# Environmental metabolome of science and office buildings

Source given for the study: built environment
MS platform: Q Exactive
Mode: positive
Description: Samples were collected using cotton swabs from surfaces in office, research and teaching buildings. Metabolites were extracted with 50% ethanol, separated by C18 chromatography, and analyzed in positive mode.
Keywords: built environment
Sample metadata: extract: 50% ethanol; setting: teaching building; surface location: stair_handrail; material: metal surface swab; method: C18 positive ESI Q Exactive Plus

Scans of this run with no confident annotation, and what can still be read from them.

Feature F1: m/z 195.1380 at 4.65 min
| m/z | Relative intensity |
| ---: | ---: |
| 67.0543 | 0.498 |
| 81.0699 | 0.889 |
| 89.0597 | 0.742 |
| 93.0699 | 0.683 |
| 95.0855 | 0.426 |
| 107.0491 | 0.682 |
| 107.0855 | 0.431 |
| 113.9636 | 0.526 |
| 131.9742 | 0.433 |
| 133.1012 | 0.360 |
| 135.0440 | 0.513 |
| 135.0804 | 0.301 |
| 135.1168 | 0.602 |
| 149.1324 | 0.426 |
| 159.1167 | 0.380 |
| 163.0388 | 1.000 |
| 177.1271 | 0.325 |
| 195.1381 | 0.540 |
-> Composition C12H19O2+; not identified further.
Peak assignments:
  195.1381 precursor
  177.1271 C12H17O+
  159.1167 C12H15+
  149.1324 C11H17+
  135.1168 C10H15+
  135.0804 C9H11O+
  133.1012 C10H13+
  107.0855 C8H11+
  107.0491 C7H7O+
  95.0855 C7H11+
  93.0699 C7H9+
  81.0699 C6H9+
  67.0543 C5H7+

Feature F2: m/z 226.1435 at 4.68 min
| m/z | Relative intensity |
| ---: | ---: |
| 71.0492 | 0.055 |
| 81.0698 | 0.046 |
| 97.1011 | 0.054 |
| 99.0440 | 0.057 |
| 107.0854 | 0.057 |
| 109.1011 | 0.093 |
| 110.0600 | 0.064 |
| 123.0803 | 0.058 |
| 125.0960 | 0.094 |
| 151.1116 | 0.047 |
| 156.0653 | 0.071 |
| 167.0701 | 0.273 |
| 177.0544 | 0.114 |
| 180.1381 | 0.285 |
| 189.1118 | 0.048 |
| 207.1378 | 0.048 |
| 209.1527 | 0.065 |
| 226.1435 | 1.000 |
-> C12H20NO3+; most likely C12H19NO3 as [M+H]+. No structure assigned.
Peak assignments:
  226.1435 precursor
  180.1381 C11H18NO+
  167.0701 C9H11O3+
  156.0653 C7H10NO3+
  151.1116 C10H15O+
  125.0960 C8H13O+
  123.0803 C8H11O+
  110.0600 C6H8NO+
  109.1011 C8H13+
  107.0854 C8H11+
  99.0440 C5H7O2+
  97.1011 C7H13+
  81.0698 C6H9+
  71.0492 C4H7O+

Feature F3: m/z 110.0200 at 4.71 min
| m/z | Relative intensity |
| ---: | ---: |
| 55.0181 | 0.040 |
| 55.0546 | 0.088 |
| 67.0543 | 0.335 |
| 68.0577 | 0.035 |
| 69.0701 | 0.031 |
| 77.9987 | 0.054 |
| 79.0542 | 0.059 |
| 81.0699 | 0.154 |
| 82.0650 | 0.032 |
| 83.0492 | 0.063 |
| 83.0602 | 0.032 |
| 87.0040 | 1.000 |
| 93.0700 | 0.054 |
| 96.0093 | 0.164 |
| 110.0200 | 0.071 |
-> No confident match or formula.

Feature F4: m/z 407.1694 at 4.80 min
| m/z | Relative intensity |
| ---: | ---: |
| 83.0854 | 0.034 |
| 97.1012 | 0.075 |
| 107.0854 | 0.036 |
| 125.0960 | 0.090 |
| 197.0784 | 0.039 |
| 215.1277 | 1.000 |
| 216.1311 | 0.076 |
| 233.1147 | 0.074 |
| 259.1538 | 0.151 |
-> Ion formula probably C21H27O8+.
Peak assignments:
  259.1538 C13H23O5+
  215.1277 C11H19O4+
  125.0960 C8H13O+
  97.1012 C7H13+

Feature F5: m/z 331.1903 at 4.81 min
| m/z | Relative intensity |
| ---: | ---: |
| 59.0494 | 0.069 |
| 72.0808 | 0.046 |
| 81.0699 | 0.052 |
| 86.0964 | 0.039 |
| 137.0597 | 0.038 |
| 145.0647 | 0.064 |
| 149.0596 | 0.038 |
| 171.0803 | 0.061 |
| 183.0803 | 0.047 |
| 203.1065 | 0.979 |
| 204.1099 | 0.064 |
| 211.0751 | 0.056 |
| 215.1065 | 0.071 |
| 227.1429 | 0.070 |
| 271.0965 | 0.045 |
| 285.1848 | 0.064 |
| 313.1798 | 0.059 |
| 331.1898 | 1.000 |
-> [M+H]+ of C20H26O4; a weak lead is 15-Hydroxy-7-oxodehydroabietic acid, CC(C)(O)c1ccc2c(c1)C(=O)CC1C(C)(C(=O)O)CCCC21C or something close to it.
Peak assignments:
  331.1898 precursor
  313.1798 C20H25O3+
  285.1848 C19H25O2+
  227.1429 C16H19O+
  215.1065 C14H15O2+
  203.1065 C13H15O2+
  183.0803 C13H11O+
  171.0803 C12H11O+
  145.0647 C10H9O+
  81.0699 C6H9+
  59.0494 C3H7O+
Chance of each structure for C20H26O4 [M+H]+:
  15-Hydroxy-7-oxodehydroabietic acid, CC(C)(O)c1ccc2c(c1)C(=O)CC1C(C)(C(=O)O)CCCC21C: 39%
  not listed: 61%

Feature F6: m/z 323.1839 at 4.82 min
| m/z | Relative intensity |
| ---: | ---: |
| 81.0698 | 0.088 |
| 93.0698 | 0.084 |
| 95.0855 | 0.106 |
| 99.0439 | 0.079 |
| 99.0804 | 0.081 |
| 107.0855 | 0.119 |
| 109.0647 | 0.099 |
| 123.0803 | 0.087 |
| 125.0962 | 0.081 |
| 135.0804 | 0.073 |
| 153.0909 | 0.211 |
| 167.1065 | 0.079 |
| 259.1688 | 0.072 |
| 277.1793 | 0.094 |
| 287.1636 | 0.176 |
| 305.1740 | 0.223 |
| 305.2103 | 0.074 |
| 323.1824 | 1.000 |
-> Mass differences fit H2O to 305.1740, 2 H2O to 287.1636, CH2O2 to 277.1793, CH2O2 + H2O to 259.1688. Ranked ion formulas (unconfirmed): C18H27O5+ (score 0.89, explains 96%). Assuming C18H27O5+: peaks explained: 305.1740 C18H25O4+, 287.1636 C18H23O3+, 277.1793 C17H25O3+, 259.1688 C17H23O2+, 167.1065 C10H15O2+, 153.0909 C9H13O2+, 135.0804 C9H11O+, 125.0962 C8H13O+, 123.0803 C8H11O+, 109.0647 C7H9O+, 107.0855 C8H11+, 99.0804 C6H11O+, 99.0439 C5H7O2+, 95.0855 C7H11+, 93.0698 C7H9+, 81.0698 C6H9+. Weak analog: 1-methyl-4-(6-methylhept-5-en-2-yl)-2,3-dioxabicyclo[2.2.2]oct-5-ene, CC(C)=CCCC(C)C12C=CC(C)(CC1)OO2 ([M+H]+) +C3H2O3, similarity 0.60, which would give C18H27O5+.

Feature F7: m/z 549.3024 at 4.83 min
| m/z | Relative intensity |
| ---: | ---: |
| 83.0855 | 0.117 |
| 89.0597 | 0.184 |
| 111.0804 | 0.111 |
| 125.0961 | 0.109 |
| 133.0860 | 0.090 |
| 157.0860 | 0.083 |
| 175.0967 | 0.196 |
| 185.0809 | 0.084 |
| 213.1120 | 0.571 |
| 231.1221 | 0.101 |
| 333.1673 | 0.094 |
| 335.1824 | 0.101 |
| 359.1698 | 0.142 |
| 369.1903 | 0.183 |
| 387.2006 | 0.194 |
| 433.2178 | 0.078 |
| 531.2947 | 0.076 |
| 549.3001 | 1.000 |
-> Low-mass fragments fit 157.0860 C8H13O3+, 133.0860 C6H13O3+, 125.0961 C8H13O+, 111.0804 C7H11O+, 89.0597 C4H9O2+, 83.0855 C6H11+. Ranked ion formulas (unconfirmed): C28H46NaO9+ (score 0.33, explains 92%).

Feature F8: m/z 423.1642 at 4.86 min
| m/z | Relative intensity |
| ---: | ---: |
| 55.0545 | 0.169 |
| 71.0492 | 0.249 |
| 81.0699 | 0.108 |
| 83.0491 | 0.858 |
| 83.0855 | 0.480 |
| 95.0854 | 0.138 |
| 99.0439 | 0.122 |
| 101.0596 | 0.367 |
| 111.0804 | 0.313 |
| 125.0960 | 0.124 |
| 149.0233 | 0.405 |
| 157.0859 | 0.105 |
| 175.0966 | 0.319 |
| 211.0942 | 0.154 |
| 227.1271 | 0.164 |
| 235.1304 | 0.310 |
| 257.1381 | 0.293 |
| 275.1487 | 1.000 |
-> Ion formula probably C21H27O9+.
Peak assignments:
  275.1487 C13H23O6+
  257.1381 C13H21O5+
  227.1271 C12H19O4+
  175.0966 C8H15O4+
  157.0859 C8H13O3+
  149.0233 C8H5O3+
  125.0960 C8H13O+
  111.0804 C7H11O+
  101.0596 C5H9O2+
  99.0439 C5H7O2+
  95.0854 C7H11+
  83.0855 C6H11+
  83.0491 C5H7O+
  81.0699 C6H9+
  71.0492 C4H7O+
  55.0545 C4H7+

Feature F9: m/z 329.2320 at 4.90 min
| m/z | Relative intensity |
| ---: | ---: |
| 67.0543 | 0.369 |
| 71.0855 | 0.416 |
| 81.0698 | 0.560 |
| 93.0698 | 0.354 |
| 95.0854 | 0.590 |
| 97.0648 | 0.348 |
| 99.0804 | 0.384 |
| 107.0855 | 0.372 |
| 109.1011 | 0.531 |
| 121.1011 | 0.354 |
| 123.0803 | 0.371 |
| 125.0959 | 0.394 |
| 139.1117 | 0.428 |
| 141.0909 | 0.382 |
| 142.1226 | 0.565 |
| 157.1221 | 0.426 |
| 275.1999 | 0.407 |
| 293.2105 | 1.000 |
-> C18H33O5+; most likely C18H32O5 as [M+H]+. No structure assigned.
Peak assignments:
  293.2105 C18H29O3+
  275.1999 C18H27O2+
  157.1221 C9H17O2+
  141.0909 C8H13O2+
  139.1117 C9H15O+
  125.0959 C8H13O+
  123.0803 C8H11O+
  121.1011 C9H13+
  109.1011 C8H13+
  107.0855 C8H11+
  99.0804 C6H11O+
  97.0648 C6H9O+
  95.0854 C7H11+
  93.0698 C7H9+
  81.0698 C6H9+
  71.0855 C5H11+
  67.0543 C5H7+

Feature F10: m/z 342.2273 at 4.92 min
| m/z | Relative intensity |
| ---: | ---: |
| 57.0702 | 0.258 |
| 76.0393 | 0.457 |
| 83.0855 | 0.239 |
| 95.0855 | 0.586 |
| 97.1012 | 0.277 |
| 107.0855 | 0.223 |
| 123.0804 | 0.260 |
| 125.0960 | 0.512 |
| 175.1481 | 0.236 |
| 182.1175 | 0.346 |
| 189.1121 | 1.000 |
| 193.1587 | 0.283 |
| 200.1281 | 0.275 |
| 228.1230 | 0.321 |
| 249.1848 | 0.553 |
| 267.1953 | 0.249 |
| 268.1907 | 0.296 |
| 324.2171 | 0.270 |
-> A weak lead: FA 16:2;O2 amide of glycine, C18H31NO5, [M+H]+.
Peak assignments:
  324.2171 C18H30NO4+
  268.1907 C15H26NO3+
  267.1953 C16H27O3+
  249.1848 C16H25O2+
  228.1230 C11H18NO4+
  200.1281 C10H18NO3+
  193.1587 C13H21O+
  189.1121 C9H17O4+
  182.1175 C10H16NO2+
  175.1481 C13H19+
  125.0960 C8H13O+
  123.0804 C8H11O+
  107.0855 C8H11+
  97.1012 C7H13+
  95.0855 C7H11+
  83.0855 C6H11+
  76.0393 C2H6NO2+
  57.0702 C4H9+

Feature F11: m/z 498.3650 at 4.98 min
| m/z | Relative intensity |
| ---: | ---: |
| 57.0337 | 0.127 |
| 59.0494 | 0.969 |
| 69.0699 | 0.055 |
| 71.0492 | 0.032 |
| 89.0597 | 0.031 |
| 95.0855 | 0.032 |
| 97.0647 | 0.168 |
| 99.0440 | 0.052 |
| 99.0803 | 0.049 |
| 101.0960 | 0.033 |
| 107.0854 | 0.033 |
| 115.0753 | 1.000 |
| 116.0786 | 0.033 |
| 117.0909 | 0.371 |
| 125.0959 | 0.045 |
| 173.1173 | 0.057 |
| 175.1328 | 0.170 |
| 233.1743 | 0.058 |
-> C24H52NO9+; most likely C24H48O9 as [M+NH4]+. No structure assigned.
Peak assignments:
  233.1743 C12H25O4+
  175.1328 C9H19O3+
  173.1173 C9H17O3+
  125.0959 C8H13O+
  117.0909 C6H13O2+
  115.0753 C6H11O2+
  99.0803 C6H11O+
  99.0440 C5H7O2+
  97.0647 C6H9O+
  69.0699 C5H9+
  59.0494 C3H7O+
  57.0337 C3H5O+

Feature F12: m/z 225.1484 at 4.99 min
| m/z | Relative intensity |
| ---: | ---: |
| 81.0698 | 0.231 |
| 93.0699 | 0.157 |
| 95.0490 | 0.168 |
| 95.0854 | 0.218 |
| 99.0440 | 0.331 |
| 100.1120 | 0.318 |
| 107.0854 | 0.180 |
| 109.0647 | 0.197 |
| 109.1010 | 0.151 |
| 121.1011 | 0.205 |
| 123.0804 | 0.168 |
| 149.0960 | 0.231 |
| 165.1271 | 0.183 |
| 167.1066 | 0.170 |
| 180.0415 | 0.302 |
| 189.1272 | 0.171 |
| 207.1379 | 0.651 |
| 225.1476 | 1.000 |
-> C13H21O3+; most likely C13H20O3 as [M+H]+. No structure assigned.
Peak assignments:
  225.1476 precursor
  207.1379 C13H19O2+
  189.1272 C13H17O+
  167.1066 C10H15O2+
  165.1271 C11H17O+
  149.0960 C10H13O+
  123.0804 C8H11O+
  121.1011 C9H13+
  109.1010 C8H13+
  109.0647 C7H9O+
  107.0854 C8H11+
  99.0440 C5H7O2+
  95.0854 C7H11+
  95.0490 C6H7O+
  93.0699 C7H9+
  81.0698 C6H9+

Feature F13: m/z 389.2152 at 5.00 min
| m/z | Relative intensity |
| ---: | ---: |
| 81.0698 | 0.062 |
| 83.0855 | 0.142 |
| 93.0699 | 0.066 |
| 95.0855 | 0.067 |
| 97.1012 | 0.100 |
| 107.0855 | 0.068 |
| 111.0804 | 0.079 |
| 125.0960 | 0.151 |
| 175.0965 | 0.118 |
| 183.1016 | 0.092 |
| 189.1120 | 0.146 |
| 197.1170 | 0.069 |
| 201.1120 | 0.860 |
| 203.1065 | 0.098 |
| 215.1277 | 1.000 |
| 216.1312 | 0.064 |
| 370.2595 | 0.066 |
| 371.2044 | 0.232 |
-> Mass differences fit H2O to 371.2044. Low-mass fragments fit 125.0960 C8H13O+, 111.0804 C7H11O+, 107.0855 C8H11+, 97.1012 C7H13+, 95.0855 C7H11+, 93.0699 C7H9+, 83.0855 C6H11+, 81.0698 C6H9+. Ranked ion formulas (unconfirmed): C18H30N4NaO4+ (score 0.16, explains 97%).

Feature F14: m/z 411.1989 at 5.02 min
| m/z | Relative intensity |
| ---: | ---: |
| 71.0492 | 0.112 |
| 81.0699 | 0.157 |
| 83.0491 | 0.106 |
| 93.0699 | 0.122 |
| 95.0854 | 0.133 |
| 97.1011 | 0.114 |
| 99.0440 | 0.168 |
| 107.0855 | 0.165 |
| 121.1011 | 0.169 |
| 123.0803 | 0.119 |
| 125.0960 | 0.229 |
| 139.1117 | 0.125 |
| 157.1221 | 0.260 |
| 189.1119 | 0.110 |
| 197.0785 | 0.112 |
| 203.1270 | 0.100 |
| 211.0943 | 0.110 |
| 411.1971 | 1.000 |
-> Ion formula probably C19H32NaO8+. The call may need more than this one scan.
Peak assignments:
  411.1971 precursor
  211.0943 C9H16NaO4+
  203.1270 C10H19O4+
  197.0785 C8H14NaO4+
  189.1119 C9H17O4+
  157.1221 C9H17O2+
  139.1117 C9H15O+
  125.0960 C8H13O+
  123.0803 C8H11O+
  121.1011 C9H13+
  107.0855 C8H11+
  99.0440 C5H7O2+
  97.1011 C7H13+
  95.0854 C7H11+
  93.0699 C7H9+
  83.0491 C5H7O+
  81.0699 C6H9+
  71.0492 C4H7O+

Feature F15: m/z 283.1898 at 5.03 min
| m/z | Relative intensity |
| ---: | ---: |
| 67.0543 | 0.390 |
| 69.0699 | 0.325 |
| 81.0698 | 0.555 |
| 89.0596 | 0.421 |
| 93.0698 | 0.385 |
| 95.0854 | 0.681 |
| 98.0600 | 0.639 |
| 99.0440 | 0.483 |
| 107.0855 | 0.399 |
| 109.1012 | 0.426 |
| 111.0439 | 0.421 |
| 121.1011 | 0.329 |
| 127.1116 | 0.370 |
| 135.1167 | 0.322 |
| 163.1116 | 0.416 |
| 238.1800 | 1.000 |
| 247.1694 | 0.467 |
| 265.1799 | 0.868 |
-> Composition C16H27O4+; not identified further.
Peak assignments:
  265.1799 C16H25O3+
  247.1694 C16H23O2+
  163.1116 C11H15O+
  135.1167 C10H15+
  127.1116 C8H15O+
  121.1011 C9H13+
  111.0439 C6H7O2+
  109.1012 C8H13+
  107.0855 C8H11+
  99.0440 C5H7O2+
  95.0854 C7H11+
  93.0698 C7H9+
  81.0698 C6H9+
  69.0699 C5H9+
  67.0543 C5H7+

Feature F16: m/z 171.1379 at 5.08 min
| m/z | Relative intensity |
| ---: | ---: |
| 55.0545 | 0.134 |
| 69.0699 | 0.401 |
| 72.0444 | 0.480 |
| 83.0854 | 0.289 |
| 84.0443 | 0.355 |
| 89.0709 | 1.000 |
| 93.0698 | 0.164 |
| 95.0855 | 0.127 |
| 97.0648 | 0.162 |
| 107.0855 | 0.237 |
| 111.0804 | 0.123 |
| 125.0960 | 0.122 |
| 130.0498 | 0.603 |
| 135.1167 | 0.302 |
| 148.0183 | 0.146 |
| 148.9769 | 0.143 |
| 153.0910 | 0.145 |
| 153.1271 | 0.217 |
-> C10H19O2+; most likely C10H18O2 as [M+H]+. No structure assigned.

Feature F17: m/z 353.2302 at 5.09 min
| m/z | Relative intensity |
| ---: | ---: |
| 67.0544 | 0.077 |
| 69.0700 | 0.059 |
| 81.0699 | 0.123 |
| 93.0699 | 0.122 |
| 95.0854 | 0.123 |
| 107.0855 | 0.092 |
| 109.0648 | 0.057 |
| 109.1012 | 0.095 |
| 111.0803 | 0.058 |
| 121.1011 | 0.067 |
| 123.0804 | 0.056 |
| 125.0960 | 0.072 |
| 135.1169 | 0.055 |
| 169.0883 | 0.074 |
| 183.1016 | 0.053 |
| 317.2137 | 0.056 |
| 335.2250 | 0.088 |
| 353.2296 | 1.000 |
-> Ion formula probably C18H34NaO5+. Another ion of the same compound would help confirm this.
Peak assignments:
  353.2296 precursor
  183.1016 C10H15O3+
  135.1169 C10H15+
  125.0960 C8H13O+
  123.0804 C8H11O+
  121.1011 C9H13+
  111.0803 C7H11O+
  109.1012 C8H13+
  109.0648 C7H9O+
  107.0855 C8H11+
  95.0854 C7H11+
  93.0699 C7H9+
  81.0699 C6H9+
  69.0700 C5H9+
  67.0544 C5H7+

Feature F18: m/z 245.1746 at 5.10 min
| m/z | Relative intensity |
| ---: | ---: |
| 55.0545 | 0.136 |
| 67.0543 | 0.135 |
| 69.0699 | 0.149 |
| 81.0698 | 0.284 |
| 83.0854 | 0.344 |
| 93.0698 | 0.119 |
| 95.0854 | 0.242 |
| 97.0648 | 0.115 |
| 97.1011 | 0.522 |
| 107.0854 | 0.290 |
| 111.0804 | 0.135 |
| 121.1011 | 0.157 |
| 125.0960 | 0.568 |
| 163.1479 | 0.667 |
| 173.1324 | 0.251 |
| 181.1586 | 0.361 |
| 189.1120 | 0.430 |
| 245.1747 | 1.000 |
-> Mass differences fit C4H8 to 189.1120, CH2O2 + H2O to 181.1586. Low-mass fragments fit 125.0960 C8H13O+, 111.0804 C7H11O+, 97.1011 C7H13+, 97.0648 C6H9O+, 95.0854 C7H11+, 83.0854 C6H11+, 81.0698 C6H9+, 69.0699 C5H9+, 67.0543 C5H7+, 55.0545 C4H7+.

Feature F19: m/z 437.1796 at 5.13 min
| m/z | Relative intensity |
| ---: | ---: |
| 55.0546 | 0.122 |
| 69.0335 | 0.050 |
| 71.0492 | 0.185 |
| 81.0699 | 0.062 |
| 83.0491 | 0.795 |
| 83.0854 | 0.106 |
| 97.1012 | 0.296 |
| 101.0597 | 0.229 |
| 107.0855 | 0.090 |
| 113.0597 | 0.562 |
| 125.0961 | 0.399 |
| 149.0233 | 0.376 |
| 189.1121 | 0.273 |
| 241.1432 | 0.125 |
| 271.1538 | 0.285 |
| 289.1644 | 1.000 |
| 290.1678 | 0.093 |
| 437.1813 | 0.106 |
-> Ranked ion formulas (unconfirmed): C22H29O9+ (score 0.72, explains 94%). The first would be C22H28O9 as [M+H]+. Assuming C22H29O9+: main product ions: 289.1644 C14H25O6+, 271.1538 C14H23O5+, 241.1432 C13H21O4+, 189.1121 C9H17O4+, 149.0233 C8H5O3+, 125.0961 C8H13O+, 113.0597 C6H9O2+, 107.0855 C8H11+, 101.0597 C5H9O2+, 97.1012 C7H13+, 83.0854 C6H11+, 83.0491 C5H7O+, 81.0699 C6H9+, 71.0492 C4H7O+, 69.0335 C4H5O+, 55.0546 C4H7+.

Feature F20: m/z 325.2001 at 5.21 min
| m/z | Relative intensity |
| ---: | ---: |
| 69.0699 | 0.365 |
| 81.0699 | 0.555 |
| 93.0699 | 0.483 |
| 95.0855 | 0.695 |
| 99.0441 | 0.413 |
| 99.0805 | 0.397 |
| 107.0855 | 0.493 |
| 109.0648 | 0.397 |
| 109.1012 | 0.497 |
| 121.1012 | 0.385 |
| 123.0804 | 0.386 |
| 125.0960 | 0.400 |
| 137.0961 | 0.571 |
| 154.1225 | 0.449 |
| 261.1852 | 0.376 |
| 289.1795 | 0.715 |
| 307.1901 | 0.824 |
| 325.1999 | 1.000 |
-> Ion formula probably C18H29O5+.
Peak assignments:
  325.1999 precursor
  307.1901 C18H27O4+
  289.1795 C18H25O3+
  261.1852 C17H25O2+
  137.0961 C9H13O+
  125.0960 C8H13O+
  123.0804 C8H11O+
  121.1012 C9H13+
  109.1012 C8H13+
  109.0648 C7H9O+
  107.0855 C8H11+
  99.0805 C6H11O+
  99.0441 C5H7O2+
  95.0855 C7H11+
  93.0699 C7H9+
  81.0699 C6H9+
  69.0699 C5H9+
Chance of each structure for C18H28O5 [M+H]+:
  Hymeglusin, CC(=CC(=O)O)C=C(C)CC(C)CCCCC1OC(=O)C1CO: 17%
  not listed: 83%

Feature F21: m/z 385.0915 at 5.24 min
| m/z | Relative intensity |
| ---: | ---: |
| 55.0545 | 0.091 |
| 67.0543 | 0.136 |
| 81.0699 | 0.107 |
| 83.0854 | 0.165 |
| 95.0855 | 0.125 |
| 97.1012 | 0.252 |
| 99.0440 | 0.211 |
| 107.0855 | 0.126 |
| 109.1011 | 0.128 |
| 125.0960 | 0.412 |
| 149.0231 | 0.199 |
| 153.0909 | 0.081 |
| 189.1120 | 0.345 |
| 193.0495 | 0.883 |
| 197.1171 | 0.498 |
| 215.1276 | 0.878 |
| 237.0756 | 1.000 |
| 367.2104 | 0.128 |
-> Ion formula probably C20H17O8+.

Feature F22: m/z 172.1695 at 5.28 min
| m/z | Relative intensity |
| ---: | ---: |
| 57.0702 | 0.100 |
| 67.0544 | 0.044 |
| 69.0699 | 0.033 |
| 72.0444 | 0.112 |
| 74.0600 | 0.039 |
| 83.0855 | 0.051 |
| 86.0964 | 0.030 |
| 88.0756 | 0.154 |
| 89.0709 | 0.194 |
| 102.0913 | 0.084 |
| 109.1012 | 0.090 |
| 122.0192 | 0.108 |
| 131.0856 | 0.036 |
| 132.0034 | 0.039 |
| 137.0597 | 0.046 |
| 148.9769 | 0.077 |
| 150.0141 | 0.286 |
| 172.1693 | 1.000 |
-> Composition C10H22NO+; not identified further.

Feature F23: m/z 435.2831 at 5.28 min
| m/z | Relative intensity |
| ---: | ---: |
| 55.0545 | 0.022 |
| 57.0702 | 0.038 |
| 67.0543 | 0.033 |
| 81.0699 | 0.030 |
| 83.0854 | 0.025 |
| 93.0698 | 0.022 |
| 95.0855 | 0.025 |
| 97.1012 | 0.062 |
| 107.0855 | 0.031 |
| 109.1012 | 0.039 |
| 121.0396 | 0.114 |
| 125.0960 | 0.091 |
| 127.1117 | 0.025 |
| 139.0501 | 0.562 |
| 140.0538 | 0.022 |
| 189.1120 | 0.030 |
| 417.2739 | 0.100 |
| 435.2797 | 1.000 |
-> Low-mass fragments fit 139.0501 C6H7N2O2+, 125.0960 C8H13O+, 109.1012 C8H13+, 107.0855 C8H11+, 97.1012 C7H13+, 81.0699 C6H9+, 67.0543 C5H7+, 57.0702 C4H9+.

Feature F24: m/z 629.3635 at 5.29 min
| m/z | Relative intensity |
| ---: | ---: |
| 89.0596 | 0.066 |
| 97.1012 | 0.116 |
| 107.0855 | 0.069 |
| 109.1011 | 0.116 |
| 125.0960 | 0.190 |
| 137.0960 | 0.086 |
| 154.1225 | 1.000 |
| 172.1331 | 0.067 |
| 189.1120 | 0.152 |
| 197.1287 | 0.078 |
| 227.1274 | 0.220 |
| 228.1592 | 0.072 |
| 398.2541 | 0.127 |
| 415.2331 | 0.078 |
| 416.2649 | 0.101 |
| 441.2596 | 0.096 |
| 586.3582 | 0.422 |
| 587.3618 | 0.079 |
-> C31H53N2O11+; most likely C31H52N2O11 as [M+H]+. No structure assigned.
Peak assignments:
  586.3582 C30H52NO10+
  441.2596 C22H37N2O7+
  416.2649 C21H38NO7+
  415.2331 C21H35O8+
  398.2541 C21H36NO6+
  228.1592 C12H22NO3+
  227.1274 C12H19O4+
  197.1287 C10H17N2O2+
  189.1120 C9H17O4+
  172.1331 C9H18NO2+
  154.1225 C9H16NO+
  137.0960 C9H13O+
  125.0960 C8H13O+
  109.1011 C8H13+
  107.0855 C8H11+
  97.1012 C7H13+
  89.0596 C4H9O2+

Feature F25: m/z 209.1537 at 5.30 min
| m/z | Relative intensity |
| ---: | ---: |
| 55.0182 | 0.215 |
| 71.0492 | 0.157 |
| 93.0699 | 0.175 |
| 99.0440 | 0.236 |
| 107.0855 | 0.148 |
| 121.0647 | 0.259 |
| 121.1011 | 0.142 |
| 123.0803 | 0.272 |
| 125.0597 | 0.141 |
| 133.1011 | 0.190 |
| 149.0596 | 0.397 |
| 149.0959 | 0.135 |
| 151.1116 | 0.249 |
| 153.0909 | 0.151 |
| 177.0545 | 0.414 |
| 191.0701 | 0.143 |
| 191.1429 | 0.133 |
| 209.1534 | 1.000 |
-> C13H21O2+; most likely C13H20O2 as [M+H]+. No structure assigned.
Peak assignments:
  209.1534 precursor
  191.1429 C13H19O+
  153.0909 C9H13O2+
  151.1116 C10H15O+
  149.0959 C10H13O+
  133.1011 C10H13+
  125.0597 C7H9O2+
  123.0803 C8H11O+
  121.1011 C9H13+
  121.0647 C8H9O+
  107.0855 C8H11+
  99.0440 C5H7O2+
  93.0699 C7H9+
  71.0492 C4H7O+
  55.0182 C3H3O+
